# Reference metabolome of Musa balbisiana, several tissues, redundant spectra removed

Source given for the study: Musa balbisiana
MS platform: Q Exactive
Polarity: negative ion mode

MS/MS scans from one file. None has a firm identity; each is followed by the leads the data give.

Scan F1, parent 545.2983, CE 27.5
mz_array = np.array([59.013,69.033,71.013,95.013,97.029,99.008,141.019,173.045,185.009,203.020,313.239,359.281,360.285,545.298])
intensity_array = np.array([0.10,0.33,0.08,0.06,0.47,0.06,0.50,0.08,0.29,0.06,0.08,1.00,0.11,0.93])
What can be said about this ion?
Candidate ion formulas, none certain: C28H41N4O7- 0.14.

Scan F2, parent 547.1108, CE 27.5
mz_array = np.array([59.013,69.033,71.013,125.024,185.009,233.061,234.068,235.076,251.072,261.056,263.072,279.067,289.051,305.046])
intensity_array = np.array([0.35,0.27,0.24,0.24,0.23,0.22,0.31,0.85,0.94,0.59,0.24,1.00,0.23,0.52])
annotation = ["","","","","C7H5O6-","C16H9O2-","C16H10O2-•","C16H11O2-","C16H11O3-","C17H9O3-","C17H11O3-","C17H11O4-","",""]
What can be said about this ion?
Ion formula probably C25H23O14-. Estimated probability 0.57.

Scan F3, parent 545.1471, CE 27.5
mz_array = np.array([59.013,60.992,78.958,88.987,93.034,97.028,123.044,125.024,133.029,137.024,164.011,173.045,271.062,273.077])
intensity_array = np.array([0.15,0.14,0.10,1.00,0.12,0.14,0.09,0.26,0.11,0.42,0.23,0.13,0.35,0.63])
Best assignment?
Candidate ion formulas, none certain: C26H24F3N4O4S- 0.21.

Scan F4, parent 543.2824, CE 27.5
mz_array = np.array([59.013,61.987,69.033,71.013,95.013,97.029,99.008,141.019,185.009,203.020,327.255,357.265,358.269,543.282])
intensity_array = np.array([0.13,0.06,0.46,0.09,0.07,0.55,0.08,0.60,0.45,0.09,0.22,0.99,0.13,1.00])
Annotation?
Candidate ion formulas, none certain: C28H39N4O7- 0.14.

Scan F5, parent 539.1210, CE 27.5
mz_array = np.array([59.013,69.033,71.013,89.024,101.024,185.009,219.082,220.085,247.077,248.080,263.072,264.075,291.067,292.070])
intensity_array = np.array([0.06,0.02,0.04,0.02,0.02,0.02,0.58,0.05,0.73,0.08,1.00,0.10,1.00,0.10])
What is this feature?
Candidate ion formulas, none certain: C23H22F3N4O6S- 0.18.

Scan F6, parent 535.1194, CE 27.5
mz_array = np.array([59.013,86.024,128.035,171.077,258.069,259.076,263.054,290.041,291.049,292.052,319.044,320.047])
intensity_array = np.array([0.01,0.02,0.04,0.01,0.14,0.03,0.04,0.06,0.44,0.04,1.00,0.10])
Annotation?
Unknown.

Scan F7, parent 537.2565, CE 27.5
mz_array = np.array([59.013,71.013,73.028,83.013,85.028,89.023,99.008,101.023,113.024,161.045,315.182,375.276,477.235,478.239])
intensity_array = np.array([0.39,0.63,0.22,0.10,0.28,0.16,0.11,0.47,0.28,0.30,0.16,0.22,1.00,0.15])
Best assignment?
Losses from the precursor: C2H4O2 to 477.235. Candidate ion formulas, none certain: C25H37N4O9- 0.09.

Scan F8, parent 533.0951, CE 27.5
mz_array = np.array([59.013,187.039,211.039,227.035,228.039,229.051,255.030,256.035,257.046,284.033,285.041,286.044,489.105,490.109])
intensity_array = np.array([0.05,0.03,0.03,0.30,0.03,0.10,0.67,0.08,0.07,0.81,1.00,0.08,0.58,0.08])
annotation = ["","","","C13H7O4-","","C13H9O4-","","","C14H9O5-","C15H8O6-•","C15H9O6-","","C23H21O12- (loss of CO2)",""]
Identity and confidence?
[M-H]- of C24H22O14; a weak lead is UNII-Y21Y84KXUM, O=C(O)CC(=O)OCC1OC(Oc2c(-c3ccc(O)cc3)oc3cc(O)cc(O)c3c2=O)C(O)C(O)C1O or something close to it. Estimated probability 0.52.
Structure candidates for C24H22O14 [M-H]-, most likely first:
  UNII-Y21Y84KXUM, O=C(O)CC(=O)OCC1OC(Oc2c(-c3ccc(O)cc3)oc3cc(O)cc(O)c3c2=O)C(O)C(O)C1O, p=0.35
  O=C(O)CC(=O)OC1C(CO)OC(Oc2c(-c3ccc(O)cc3)oc3cc(O)cc(O)c3c2=O)C(O)C1O, p=0.08
  O=C(O)CC(=O)OC1C(O)C(CO)OC(Oc2c(-c3ccc(O)cc3)oc3cc(O)cc(O)c3c2=O)C1O, p=0.07
  none of these, p=0.50

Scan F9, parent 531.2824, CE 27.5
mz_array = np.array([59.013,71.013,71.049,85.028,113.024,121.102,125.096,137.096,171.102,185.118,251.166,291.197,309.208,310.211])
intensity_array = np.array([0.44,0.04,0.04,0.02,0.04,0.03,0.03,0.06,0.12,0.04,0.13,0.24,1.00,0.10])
annotation = ["","","","","","","","","C9H15O3-","C10H17O3-","C15H23O3-","C18H27O3-","C18H29O4-",""]
What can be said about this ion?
Ion formula probably C26H43O11-. Estimated probability 0.51.

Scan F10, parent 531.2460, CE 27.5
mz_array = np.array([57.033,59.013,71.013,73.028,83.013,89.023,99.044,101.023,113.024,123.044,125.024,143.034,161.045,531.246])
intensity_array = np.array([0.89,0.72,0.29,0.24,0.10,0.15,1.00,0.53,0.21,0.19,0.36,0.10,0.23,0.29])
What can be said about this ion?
Candidate ion formulas, none certain: C26H35N4O8- 0.12.

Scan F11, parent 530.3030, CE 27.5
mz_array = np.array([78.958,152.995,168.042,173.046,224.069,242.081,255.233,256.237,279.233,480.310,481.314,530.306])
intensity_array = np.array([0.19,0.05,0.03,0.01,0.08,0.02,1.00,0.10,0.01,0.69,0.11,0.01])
annotation = ["","C3H6O5P-","","","","","C16H31O2-","","","","","precursor"]
Best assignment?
Likely the lipid LPC 16:0 (C24H50NO7P, [M+Cl]-). Estimated probability 0.85.

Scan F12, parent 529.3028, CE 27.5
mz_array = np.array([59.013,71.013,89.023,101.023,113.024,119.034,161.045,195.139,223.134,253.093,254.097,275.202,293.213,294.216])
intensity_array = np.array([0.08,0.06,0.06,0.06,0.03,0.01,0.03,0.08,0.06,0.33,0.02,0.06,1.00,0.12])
annotation = ["","","","","","","","C12H19O2-","C13H19O3-","C9H17O8-","","C18H27O2-","C18H29O3-",""]
What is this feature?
A weak lead: MGMG 18:3;O, C27H46O10, [M-H]-. Estimated probability 0.59.

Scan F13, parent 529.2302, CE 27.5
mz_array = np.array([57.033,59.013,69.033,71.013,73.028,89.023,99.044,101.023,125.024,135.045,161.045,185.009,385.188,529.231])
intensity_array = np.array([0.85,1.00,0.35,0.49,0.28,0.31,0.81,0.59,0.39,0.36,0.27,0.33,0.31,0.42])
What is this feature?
Candidate ion formulas, none certain: C26H33N4O8- 0.12.

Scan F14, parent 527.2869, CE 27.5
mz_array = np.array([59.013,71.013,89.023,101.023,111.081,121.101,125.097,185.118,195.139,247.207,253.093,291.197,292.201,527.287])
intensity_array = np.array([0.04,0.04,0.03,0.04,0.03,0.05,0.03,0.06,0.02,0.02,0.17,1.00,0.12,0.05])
annotation = ["","","","","","","","C10H17O3-","","","C9H17O8-","C18H27O3-","","precursor"]
Identity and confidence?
Likely formula C27H44O10 ([M-H]-, ion C27H43O10-). Likely class: Fatty Acyls. Estimated probability 0.86.

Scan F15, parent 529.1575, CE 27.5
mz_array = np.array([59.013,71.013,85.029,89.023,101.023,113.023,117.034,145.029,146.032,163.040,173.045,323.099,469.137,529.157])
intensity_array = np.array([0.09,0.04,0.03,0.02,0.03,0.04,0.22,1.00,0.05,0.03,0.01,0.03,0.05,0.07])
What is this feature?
Candidate ion formulas, none certain: C24H25N4O10- 0.15.

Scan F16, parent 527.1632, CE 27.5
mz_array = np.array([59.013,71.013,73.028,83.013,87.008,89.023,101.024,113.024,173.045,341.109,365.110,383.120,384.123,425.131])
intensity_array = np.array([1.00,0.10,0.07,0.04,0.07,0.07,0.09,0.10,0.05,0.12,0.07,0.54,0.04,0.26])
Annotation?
Candidate ion formulas, none certain: C21H27N4O12- 0.09.

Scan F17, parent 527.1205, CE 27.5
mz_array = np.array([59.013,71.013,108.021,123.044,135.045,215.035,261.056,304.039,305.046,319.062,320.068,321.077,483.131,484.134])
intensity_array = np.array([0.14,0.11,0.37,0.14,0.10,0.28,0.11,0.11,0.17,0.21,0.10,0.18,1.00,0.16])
annotation = ["","","","","C8H7O2-","C12H7O4-","C17H9O3-","","","C19H11O5-","","C19H13O5-","C25H23O10- (loss of CO2)",""]
Which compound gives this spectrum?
Ion formula probably C26H23O12-. Estimated probability 0.59.

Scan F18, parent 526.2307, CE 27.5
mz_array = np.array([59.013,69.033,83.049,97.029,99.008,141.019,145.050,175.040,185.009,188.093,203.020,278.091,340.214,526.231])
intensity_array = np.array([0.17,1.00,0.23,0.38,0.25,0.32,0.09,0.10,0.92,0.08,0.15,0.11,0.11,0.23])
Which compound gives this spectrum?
No annotation.

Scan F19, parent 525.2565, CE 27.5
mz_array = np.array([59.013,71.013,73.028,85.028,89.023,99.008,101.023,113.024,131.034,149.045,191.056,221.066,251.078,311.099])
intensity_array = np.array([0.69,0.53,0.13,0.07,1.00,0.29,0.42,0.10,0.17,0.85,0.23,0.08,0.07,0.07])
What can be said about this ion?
Candidate ion formulas, none certain: C24H37N4O9- 0.11.

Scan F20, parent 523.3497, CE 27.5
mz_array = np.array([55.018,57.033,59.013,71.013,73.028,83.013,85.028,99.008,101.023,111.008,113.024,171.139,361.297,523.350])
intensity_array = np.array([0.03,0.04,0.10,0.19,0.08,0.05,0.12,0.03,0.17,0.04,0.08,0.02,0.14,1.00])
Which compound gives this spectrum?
Losses from the precursor: C6H10O5 to 361.297. Candidate ion formulas, none certain: C27H47N4O6- 0.14.

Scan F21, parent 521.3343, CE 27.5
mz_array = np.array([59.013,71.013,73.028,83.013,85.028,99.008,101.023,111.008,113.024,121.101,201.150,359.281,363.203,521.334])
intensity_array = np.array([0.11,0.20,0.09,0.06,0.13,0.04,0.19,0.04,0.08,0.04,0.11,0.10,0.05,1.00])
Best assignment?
Losses from the precursor: C6H10O5 to 359.281. Candidate ion formulas, none certain: C27H45N4O6- 0.43.

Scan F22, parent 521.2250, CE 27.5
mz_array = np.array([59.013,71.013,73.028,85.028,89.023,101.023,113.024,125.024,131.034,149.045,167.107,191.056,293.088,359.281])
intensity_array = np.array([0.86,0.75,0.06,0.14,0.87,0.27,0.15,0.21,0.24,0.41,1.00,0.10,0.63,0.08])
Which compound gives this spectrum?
Candidate ion formulas, none certain: C24H33N4O9- 0.09.

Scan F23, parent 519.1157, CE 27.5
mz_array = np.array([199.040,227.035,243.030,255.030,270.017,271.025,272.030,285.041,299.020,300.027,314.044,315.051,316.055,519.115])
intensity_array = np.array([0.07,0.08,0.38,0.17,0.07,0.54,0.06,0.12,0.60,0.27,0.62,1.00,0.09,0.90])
annotation = ["C12H7O3-","C13H7O4-","C13H7O5-","","","","","C15H9O6-","","","C16H10O7-•","C16H11O7-","","precursor"]
What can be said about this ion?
[M-H]- of C24H24O13; a weak lead is isorhamnetin 3-(6''-acetylgalactoside), COc1cc(-c2oc3cc(O)cc(O)c3c(=O)c2OC2OC(COC(C)=O)C(O)C(O)C2O)ccc1O or something close to it. Likely class: Flavonoids. Estimated probability 0.52.
Structure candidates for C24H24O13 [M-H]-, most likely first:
  isorhamnetin 3-(6''-acetylgalactoside), COc1cc(-c2oc3cc(O)cc(O)c3c(=O)c2OC2OC(COC(C)=O)C(O)C(O)C2O)ccc1O, p=0.20
  none of these, p=0.80

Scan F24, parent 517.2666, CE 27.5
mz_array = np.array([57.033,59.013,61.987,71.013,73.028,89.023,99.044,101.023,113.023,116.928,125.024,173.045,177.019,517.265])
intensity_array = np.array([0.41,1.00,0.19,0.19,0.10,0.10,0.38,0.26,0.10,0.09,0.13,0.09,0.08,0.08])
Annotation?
Candidate ion formulas, none certain: C26H37N4O7- 0.09.

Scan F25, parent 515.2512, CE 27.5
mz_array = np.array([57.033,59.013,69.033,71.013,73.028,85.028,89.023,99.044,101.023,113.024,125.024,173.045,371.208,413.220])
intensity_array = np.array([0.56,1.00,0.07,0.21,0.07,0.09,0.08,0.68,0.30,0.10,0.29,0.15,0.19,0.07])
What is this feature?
Candidate ion formulas, none certain: C26H35N4O7- 0.14.

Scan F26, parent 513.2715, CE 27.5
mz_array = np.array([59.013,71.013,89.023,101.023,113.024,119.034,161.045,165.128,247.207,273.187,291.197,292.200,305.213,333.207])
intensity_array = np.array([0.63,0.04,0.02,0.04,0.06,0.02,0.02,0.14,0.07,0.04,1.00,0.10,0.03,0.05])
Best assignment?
Candidate ion formulas, none certain: C27H37N4O6- 0.10.

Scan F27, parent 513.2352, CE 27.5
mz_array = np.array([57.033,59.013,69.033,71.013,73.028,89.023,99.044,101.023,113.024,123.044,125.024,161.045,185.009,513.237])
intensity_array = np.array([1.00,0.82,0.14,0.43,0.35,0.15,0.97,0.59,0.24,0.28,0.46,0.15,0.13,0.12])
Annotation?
Candidate ion formulas, none certain: C26H33N4O7- 0.10.

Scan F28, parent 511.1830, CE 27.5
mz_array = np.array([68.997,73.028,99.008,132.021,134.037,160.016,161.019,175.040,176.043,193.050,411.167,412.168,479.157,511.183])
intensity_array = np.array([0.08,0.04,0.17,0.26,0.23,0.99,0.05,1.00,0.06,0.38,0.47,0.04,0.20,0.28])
annotation = ["","","","","C8H6O2-•","","","C10H7O3-","","C10H9O4-","C20H27O9- (loss of C4H4O3)","","C23H27O11- (loss of CH4O)","precursor"]
Identity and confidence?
Likely formula C24H32O12 ([M-H]-, ion C24H31O12-). Estimated probability 0.89.

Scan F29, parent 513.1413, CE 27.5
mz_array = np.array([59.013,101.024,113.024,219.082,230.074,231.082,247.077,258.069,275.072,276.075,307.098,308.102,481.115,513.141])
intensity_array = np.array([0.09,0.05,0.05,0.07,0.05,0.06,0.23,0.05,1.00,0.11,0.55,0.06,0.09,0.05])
annotation = ["","","","C16H11O-","","C17H11O-","C17H11O2-","","C18H11O3-","","C19H15O4-","","C25H21O10- (loss of CH4O)","precursor"]
What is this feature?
Ion formula probably C26H25O11-. Estimated probability 0.82.
